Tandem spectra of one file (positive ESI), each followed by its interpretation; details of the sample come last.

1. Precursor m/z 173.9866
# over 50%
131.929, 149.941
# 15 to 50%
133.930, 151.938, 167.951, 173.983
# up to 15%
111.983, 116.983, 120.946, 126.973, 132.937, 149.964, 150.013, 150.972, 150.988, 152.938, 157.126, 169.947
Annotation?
Likely inorganic or metal-containing ion. Observed at 9.9 min.

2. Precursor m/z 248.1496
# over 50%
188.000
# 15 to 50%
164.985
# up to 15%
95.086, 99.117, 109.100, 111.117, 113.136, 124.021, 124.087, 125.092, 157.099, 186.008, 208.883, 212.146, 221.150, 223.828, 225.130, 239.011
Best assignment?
No annotation. Observed at 9.9 min.

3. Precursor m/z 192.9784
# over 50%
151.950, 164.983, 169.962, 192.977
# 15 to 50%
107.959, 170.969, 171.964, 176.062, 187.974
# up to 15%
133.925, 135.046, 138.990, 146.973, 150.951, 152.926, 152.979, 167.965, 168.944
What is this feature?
Likely inorganic or metal-containing ion. A better scan would help confirm this. Observed at 9.9 min.

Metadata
MS platform: maXis
Run type: blank
Project: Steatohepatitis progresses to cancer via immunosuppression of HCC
